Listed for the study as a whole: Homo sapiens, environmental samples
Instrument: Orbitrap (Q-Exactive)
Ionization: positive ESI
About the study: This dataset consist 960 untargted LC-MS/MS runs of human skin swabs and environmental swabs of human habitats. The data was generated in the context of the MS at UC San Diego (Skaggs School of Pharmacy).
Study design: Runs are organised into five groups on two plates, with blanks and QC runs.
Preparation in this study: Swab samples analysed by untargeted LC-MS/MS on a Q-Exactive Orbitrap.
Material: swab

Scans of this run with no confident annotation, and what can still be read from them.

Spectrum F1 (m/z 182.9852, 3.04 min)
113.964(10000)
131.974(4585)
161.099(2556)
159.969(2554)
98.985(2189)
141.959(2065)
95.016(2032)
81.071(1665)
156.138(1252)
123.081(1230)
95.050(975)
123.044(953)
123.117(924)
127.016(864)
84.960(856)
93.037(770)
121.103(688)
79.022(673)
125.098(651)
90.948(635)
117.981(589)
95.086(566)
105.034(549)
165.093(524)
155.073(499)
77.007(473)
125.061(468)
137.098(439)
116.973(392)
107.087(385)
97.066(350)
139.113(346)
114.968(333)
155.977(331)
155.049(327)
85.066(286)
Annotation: Reads as inorganic or metal-containing ion. Estimated probability 0.80.

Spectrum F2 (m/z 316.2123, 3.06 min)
102.092(10000) [C5H12NO+]
316.212(6299) [C16H30NO5+ precursor]
123.117(3174)
216.126(1096)
81.071(884)
97.066(842)
149.062(829)
113.061(762)
125.098(410)
99.045(407) [C5H7O2+]
123.082(403) [C8H11O+]
103.096(396)
124.121(355)
176.094(339)
115.041(325)
202.110(311)
159.068(309)
150.065(298)
115.077(277)
95.086(273)
101.061(255)
121.103(254)
255.162(250)
107.087(235)
143.108(224)
150.103(208)
111.082(204)
85.920(203)
Annotation: Tentative composition C16H30NO5+. This scan alone may not settle the call. Estimated probability 0.86.

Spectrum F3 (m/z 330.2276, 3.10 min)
330.227(10000) [C17H32NO5+ precursor]
142.123(9390) [C8H16NO+]
157.086(5093) [C8H13O3+]
123.117(4397)
149.060(4275) [C9H9O2+]
102.092(4258) [C5H12NO+]
115.039(4080) [C5H7O3+]
113.060(3674) [C6H9O2+]
174.149(2625) [C9H20NO2+]
216.127(1793)
230.142(1552)
100.077(1377)
168.140(1146)
81.071(1140) [C6H9+]
124.088(1030)
125.098(986)
158.119(607)
123.082(587) [C8H11O+]
151.077(580)
165.115(543)
207.126(534)
145.051(530) [C6H9O4+]
267.163(505)
97.066(482) [C6H9O+]
129.056(447) [C6H9O3+]
143.128(407)
118.087(392) [C5H12NO2+]
121.103(380)
107.087(359)
246.817(353)
158.091(352)
140.108(351)
124.122(350)
101.061(345)
175.155(342)
172.098(321)
Annotation: Tentative composition C17H32NO5+. This scan alone may not settle the call. Estimated probability 0.70.

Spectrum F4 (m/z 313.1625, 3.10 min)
313.162(10000) [C14H26NaO6+ precursor]
149.060(3850) [C9H9O2+]
105.035(588) [C7H5O+]
248.904(500)
123.118(481)
102.093(462)
81.071(459)
141.092(244) [C8H13O2+]
266.914(229)
123.043(225)
99.046(185)
125.097(171) [C8H13O+]
181.049(162)
202.109(162)
254.143(156)
181.086(142)
107.087(140)
123.081(139)
260.118(134)
192.913(134)
95.087(133)
236.920(112)
109.103(107)
268.960(104)
80.051(94)
Annotation: Tentative composition C14H26NaO6+. The call may need more than this one scan. Estimated probability 0.56.

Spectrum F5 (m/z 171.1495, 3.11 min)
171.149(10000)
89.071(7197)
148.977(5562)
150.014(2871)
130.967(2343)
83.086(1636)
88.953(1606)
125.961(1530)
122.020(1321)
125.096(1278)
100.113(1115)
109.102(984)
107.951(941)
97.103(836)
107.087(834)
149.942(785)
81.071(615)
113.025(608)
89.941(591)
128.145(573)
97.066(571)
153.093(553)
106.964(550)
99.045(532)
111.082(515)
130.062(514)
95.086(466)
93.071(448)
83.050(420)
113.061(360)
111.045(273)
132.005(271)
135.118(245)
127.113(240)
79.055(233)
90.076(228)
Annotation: Tentative composition C9H19N2O+.

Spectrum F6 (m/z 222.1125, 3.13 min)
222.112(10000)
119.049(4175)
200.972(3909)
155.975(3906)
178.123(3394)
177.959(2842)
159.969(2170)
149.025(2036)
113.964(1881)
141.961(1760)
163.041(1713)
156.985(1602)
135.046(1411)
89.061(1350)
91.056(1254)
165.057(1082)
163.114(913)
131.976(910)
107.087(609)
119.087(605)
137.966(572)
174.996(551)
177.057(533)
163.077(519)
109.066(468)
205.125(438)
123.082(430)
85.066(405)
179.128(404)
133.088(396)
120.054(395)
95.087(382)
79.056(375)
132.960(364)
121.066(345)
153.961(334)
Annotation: The ion is C12H16NO3+. This scan alone may not settle the call. Some main peaks are unassigned, so the spectrum may be mixed.

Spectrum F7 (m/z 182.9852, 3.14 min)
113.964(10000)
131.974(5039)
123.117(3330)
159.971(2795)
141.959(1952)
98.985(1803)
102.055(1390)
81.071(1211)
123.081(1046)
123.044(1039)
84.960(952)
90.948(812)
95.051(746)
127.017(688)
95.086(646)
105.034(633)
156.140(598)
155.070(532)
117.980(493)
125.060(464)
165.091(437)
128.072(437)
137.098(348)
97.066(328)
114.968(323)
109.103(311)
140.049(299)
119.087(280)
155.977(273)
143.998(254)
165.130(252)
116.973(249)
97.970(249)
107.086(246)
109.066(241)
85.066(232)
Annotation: Reads as inorganic or metal-containing ion. Estimated probability 0.80.

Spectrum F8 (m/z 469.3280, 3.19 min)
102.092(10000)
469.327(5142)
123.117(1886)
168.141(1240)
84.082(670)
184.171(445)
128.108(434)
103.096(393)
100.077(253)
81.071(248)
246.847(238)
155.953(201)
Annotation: Formula candidates: C25H45N2O6+ (score 0.10, explains 44%). Low-mass fragments fit 102.092 C5H12NO+.

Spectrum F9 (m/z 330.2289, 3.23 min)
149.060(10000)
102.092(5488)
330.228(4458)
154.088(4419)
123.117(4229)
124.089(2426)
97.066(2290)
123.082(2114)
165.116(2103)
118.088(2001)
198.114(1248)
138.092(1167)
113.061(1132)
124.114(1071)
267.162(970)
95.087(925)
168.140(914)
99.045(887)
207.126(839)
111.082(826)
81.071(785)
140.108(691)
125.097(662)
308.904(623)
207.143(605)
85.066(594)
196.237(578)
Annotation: Low-mass fragments fit 138.092 C8H12NO+, 125.097 C8H13O+, 102.092 C5H12NO+.

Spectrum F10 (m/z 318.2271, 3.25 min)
99.045(10000) [C5H7O2+]
123.081(6602) [C8H11O+]
97.065(4602) [C6H9O+]
115.041(3567)
101.061(2759)
137.096(2659) [C9H13O+]
83.051(2568)
115.076(2325) [C6H11O2+]
95.086(2302) [C7H11+]
99.082(2203)
181.125(2062)
255.163(1741)
121.103(1458)
109.103(1432)
195.104(1406)
157.088(1317)
113.061(1126)
318.231(762) [C16H32NO5+ precursor]
109.066(739)
127.077(722) [C7H11O2+]
139.113(638) [C9H15O+]
239.167(579)
107.087(502) [C8H11+]
123.118(482)
221.155(482) [C14H21O2+ (C2H11NO3 lost)]
215.131(473)
102.093(464) [C5H12NO+]
155.108(426) [C9H15O2+]
100.049(417)
141.092(394)
98.069(392)
85.066(388)
124.085(358)
159.118(351)
82.043(349)
121.094(327)
Annotation: The ion is C16H32NO5+. This scan alone may not settle the call. Estimated probability 0.96.

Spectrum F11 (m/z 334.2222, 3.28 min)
113.060(10000) [C6H9O2+]
97.065(4939) [C6H9O+]
99.046(3450)
101.060(2893) [C5H9O2+]
123.082(2249)
95.087(1963)
99.082(1813)
111.082(1801)
121.103(1620)
83.050(921) [C5H7O+]
123.118(916)
137.097(911) [C9H13O+]
334.226(878) [C16H32NO6+ precursor]
81.071(845) [C6H9+]
115.040(707)
125.097(652) [C8H13O+]
85.066(600) [C5H9O+]
169.088(570)
89.061(542) [C4H9O2+]
79.055(536) [C6H7+]
115.076(509) [C6H11O2+]
109.102(504) [C8H13+]
179.108(496) [C11H15O2+]
131.072(431) [C6H11O3+]
109.066(425) [C7H9O+]
139.113(403) [C9H15O+]
111.009(381)
Annotation: Tentative composition C16H32NO6+. This scan alone may not settle the call. Estimated probability 0.81.

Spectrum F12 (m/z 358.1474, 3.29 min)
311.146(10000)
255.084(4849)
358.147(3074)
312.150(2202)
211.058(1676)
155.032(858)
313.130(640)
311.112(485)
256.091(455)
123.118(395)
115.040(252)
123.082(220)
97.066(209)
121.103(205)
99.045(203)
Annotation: Formula candidates: C14H25NNaO8+ (score 0.21, explains 59%).

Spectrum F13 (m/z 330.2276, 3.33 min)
149.060(10000) [C9H9O2+]
123.117(5601)
102.092(4084)
330.232(3320) [C17H32NO5+ precursor]
168.140(2318)
207.127(2122)
95.087(1511) [C7H11+]
140.108(1395)
124.088(1164)
97.066(928) [C6H9O+]
308.904(863)
123.082(826)
267.163(732)
81.071(711)
121.102(666) [C9H13+]
165.115(654)
209.120(654)
90.978(646)
99.045(611) [C5H7O2+]
98.985(600)
109.066(592) [C7H9O+]
289.359(570)
105.035(553)
99.082(540)
85.066(531) [C5H9O+]
107.087(522)
113.061(519) [C6H9O2+]
84.082(488)
210.783(468)
83.087(458) [C6H11+]
85.947(428)
Annotation: The ion is C17H32NO5+. This scan alone may not settle the call. Estimated probability 0.95.

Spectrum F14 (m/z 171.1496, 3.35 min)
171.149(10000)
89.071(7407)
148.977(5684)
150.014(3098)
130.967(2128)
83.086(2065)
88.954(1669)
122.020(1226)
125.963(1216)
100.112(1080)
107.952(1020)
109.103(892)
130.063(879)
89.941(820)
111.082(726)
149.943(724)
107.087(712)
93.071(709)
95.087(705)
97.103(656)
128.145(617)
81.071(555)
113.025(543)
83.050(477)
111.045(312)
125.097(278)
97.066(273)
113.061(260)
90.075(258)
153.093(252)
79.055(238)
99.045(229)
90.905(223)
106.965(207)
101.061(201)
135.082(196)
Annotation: Tentative composition C9H19N2O+.

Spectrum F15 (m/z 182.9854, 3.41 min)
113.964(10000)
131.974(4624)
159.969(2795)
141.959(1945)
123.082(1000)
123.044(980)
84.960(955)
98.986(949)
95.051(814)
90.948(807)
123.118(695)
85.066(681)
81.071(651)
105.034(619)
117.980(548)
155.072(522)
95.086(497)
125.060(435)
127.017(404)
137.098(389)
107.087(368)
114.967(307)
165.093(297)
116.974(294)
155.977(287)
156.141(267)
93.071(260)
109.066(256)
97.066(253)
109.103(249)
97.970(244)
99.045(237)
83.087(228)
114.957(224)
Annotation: Reads as inorganic or metal-containing ion. Estimated probability 0.80.

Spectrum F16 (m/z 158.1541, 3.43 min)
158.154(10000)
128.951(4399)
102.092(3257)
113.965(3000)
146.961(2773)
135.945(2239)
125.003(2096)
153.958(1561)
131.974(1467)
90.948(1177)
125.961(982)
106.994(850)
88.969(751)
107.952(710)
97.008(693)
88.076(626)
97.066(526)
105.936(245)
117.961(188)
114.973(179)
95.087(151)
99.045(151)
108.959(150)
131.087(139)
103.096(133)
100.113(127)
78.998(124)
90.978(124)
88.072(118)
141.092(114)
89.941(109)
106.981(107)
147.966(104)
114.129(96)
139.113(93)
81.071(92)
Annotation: Tentative composition C9H20NO+. Some main peaks are unassigned, so the spectrum may be mixed.
